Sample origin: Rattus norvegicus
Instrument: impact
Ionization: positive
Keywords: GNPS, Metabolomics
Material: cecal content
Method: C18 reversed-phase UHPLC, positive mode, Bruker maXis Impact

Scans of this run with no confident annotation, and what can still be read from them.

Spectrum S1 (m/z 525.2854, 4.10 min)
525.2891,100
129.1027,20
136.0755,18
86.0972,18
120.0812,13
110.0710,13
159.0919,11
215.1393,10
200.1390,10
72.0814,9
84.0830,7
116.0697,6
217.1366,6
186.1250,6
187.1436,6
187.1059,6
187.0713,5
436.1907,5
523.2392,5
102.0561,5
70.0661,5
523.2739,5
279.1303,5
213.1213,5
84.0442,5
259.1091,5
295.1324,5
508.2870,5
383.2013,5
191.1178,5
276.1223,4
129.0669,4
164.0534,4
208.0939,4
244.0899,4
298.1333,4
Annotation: Low-mass fragments fit 159.0919 C10H11N2+, 136.0755 C8H10NO+, 129.1027 C6H13N2O+, 120.0812 C8H10N+, 116.0697 C5H10NO2+, 110.0710 C5H8N3+, 84.0442 C4H6NO+, 72.0814 C4H10N+. Commonly read as 159.0919 (tryptophan immonium), 136.0755 (tyrosine immonium), 120.0812 (phenylalanine immonium), though other structures fit. No confident formula. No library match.

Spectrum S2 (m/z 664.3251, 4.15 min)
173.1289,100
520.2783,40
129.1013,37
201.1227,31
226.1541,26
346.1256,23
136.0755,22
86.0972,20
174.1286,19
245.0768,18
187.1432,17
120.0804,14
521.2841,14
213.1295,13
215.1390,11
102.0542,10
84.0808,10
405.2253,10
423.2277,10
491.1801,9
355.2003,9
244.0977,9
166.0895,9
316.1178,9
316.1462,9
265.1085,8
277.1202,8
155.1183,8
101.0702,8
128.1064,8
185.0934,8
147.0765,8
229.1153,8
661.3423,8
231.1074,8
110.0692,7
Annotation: Low-mass fragments fit 155.1183 C8H15N2O+, 147.0765 C5H11N2O3+, 136.0755 C8H10NO+, 120.0804 C8H10N+, 102.0542 C4H8NO2+, 101.0702 C4H9N2O+, 84.0808 C5H10N+. Commonly read as 136.0755 (tyrosine immonium), though other structures fit. No confident formula. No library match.

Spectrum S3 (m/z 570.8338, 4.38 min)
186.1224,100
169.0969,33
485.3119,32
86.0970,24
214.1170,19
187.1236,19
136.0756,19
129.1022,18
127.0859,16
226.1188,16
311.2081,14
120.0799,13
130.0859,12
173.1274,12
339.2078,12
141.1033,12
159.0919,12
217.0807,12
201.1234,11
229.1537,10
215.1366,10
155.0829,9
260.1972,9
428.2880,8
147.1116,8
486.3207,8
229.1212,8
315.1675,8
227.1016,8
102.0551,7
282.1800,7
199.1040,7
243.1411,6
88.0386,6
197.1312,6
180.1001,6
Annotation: Low-mass fragments fit 169.0969 C8H13N2O2+, 159.0919 C10H11N2+, 136.0756 C8H10NO+, 130.0859 C6H12NO2+, 129.1022 C6H13N2O+, 120.0799 C8H10N+, 102.0551 C4H8NO2+, 88.0386 C3H6NO2+, 86.0970 C5H12N+. Commonly read as 136.0756 (tyrosine immonium), 86.0970 (leucine or isoleucine immonium), though other structures fit. No confident formula. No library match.

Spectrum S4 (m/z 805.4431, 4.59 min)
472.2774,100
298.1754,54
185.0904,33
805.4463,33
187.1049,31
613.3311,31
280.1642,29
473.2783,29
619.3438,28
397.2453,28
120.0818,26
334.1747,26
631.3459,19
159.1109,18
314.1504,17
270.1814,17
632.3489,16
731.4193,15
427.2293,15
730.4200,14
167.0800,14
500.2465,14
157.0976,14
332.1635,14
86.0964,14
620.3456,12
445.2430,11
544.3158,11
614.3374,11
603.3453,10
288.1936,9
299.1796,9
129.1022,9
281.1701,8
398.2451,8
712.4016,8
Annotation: Low-mass fragments fit 129.1022 C6H13N2O+, 86.0964 C5H12N+. No confident formula. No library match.

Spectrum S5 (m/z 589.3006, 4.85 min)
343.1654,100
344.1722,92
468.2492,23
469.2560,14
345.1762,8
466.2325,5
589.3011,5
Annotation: Tentatively C=CC1=C(C)C(CC2=NC(=Cc3[nH]c(CC4NC(=O)C(C)=C4CC)c(C)c3CCC(=O)O)C(CCC(=O)O)=C2C)NC1=O (C33H40N4O6, [M+H]+). Confidence 0.55.
Chance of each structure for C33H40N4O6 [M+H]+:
C=CC1=C(C)C(CC2=NC(=Cc3[nH]c(CC4NC(=O)C(C)=C4CC)c(C)c3CCC(=O)O)C(CCC(=O)O)=C2C)NC1=O 0.55
none of these 0.45
Assigned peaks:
343.1654 C19H23N2O4+
344.1722 C19H24N2O4+•
466.2325 C26H32N3O5+
468.2492 C26H34N3O5+
589.3011 C33H41N4O6+ (precursor)

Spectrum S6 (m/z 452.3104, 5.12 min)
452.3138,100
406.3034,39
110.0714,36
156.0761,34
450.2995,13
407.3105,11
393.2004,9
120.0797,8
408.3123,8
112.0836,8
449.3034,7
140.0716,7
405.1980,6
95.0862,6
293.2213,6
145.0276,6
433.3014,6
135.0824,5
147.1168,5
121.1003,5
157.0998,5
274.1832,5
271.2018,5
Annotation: Tentative composition C24H42N3O5+. A better scan would help confirm this.

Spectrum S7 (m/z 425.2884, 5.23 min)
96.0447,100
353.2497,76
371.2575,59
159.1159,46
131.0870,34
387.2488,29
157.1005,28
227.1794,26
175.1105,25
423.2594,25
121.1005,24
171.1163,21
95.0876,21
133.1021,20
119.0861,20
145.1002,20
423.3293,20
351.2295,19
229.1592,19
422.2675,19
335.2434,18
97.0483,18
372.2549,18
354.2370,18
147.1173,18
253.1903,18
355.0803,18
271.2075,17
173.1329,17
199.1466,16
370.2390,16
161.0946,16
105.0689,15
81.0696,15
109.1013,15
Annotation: Tentative composition C24H41O6+.

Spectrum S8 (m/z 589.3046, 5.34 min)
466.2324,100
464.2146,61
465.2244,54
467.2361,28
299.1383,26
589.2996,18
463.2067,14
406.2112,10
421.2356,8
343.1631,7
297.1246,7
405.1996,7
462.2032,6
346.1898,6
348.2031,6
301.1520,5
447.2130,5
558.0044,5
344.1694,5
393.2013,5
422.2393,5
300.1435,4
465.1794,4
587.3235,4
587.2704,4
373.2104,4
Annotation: Likely formula C33H40N4O6 ([M+H]+, ion C33H41N4O6+). Confidence 0.84.
Chance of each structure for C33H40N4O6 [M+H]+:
CC=C1C(=CC2=NC(=Cc3[nH]c(CC4NC(=O)C(CC)=C4C)c(C)c3CCC(=O)O)C(CCC(=O)O)=C2C)NC(=O)C1C (in silico) 0.13
none of these 0.87
Assigned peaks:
299.1383 C17H19N2O3+
343.1631 C19H23N2O4+
346.1898 C22H24N3O+
373.2104 C21H29N2O4+
393.2013 C20H29N2O6+
405.1996 C21H29N2O6+
406.2112 C24H28N3O3+
421.2356 C27H33O4+
466.2324 C26H32N3O5+
589.2996 C33H41N4O6+ (precursor)

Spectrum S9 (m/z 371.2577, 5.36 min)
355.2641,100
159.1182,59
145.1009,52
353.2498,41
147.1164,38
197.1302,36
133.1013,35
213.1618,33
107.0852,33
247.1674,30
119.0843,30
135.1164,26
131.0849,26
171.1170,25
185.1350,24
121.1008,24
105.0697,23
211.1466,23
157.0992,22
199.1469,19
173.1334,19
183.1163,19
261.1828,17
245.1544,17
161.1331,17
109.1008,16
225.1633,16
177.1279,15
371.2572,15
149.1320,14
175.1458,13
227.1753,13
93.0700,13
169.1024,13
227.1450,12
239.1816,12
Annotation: The ion is C24H35O3+.

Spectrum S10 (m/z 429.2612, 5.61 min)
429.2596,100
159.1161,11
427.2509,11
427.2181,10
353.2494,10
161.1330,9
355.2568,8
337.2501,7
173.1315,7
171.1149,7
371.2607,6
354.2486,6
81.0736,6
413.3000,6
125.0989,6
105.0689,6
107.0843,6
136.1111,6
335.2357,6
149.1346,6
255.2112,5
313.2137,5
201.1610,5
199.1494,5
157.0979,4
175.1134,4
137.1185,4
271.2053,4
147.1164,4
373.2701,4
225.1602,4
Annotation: The ion is C24H38NaO5+.

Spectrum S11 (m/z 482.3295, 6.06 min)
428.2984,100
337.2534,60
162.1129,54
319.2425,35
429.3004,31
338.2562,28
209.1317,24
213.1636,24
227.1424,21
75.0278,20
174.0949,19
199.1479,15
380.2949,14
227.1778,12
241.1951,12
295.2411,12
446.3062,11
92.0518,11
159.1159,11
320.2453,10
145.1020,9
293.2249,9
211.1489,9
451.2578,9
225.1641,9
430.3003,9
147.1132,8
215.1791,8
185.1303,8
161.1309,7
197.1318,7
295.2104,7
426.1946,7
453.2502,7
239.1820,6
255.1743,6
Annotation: Tentatively CSCCNC(=O)CCC(C)C1CCC2C3C(O)CC4CC(O)CCC4(C)C3CC(O)C12C (C27H47NO4S, [M+H]+). Class: Steroids and steroid derivatives. Confidence 0.51.
Chance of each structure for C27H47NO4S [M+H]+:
CSCCNC(=O)CCC(C)C1CCC2C3C(O)CC4CC(O)CCC4(C)C3CC(O)C12C 0.51
CSCCNC(=O)CCC(C)C1CCC2C3C(O)C(O)C4CC(O)CCC4(C)C3CCC12C 0.09
none of these 0.40
Assigned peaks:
92.0518 C3H10NS+
159.1159 C12H15+
162.1129 C7H16NO3+
174.0949 C8H16NOS+
197.1318 C15H17+
199.1479 C15H19+
209.1317 C16H17+
213.1636 C16H21+
215.1791 C16H23+
225.1641 C17H21+
227.1424 C16H19O+
239.1820 C15H27S+
241.1951 C18H25+
255.1743 C18H23O+
319.2425 C24H31+
337.2534 C24H33O+
380.2949 C26H38NO+
428.2984 C27H42NOS+ (3 H2O lost)
446.3062 C27H44NO2S+ (2 H2O lost)

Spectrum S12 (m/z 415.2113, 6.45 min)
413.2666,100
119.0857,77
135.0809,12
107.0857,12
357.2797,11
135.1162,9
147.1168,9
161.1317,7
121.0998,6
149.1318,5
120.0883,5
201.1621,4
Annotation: Tentative composition C24H31O6+.

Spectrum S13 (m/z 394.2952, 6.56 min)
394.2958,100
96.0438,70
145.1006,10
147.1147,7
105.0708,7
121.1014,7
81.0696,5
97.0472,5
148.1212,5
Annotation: Formula candidates: C23H40NO4+ (62% of fragment height). Assuming C23H40NO4+: assigned ions: 145.1006 C11H13+, 121.1014 C9H13+, 96.0438 C5H6NO+, 81.0696 C6H9+. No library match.

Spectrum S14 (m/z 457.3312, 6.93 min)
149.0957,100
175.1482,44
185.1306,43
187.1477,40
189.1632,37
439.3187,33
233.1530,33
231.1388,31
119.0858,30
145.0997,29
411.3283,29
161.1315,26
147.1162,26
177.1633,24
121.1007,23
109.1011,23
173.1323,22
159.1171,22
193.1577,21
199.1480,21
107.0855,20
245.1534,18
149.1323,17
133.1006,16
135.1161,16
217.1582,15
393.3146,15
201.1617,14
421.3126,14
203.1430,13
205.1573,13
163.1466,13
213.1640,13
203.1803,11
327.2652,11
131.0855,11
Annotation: Likely formula C29H44O4 ([M+H]+, ion C29H45O4+). Confidence 0.85.
Chance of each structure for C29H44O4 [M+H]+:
30-Norhederagenin, C=C1CCC2(C(=O)O)CCC3(C)C(=CCC4C5(C)CCC(O)C(C)(CO)C5CCC43C)C2C1 0.11
CC(C)=CCCC1=C2C(CC3(C)C2CC(O)C2C4(C)CCC(O)C(C)C4CCC23C)OC1=O 0.04
none of these 0.85
Assigned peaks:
107.0855 C8H11+
109.1011 C8H13+
119.0858 C9H11+
121.1007 C9H13+
131.0855 C10H11+
133.1006 C10H13+
135.1161 C10H15+
147.1162 C11H15+
149.0957 C10H13O+
149.1323 C11H17+
159.1171 C12H15+
161.1315 C12H17+
173.1323 C13H17+
175.1482 C13H19+
177.1633 C13H21+
187.1477 C14H19+
189.1632 C14H21+
193.1577 C13H21O+
199.1480 C15H19+
203.1430 C14H19O+
205.1573 C14H21O+
213.1640 C16H21+
217.1582 C15H21O+
233.1530 C15H21O2+
245.1534 C16H21O2+
393.3146 C28H41O+ (CH2O2 + H2O lost)
439.3187 C29H43O3+ (H2O lost)

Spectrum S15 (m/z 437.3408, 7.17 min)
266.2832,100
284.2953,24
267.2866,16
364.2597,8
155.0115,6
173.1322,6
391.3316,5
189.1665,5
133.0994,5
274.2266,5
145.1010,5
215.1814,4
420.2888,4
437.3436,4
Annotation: The ion is C30H45O2+. A better scan would help confirm this. Some main peaks are unassigned, so the spectrum may be mixed.
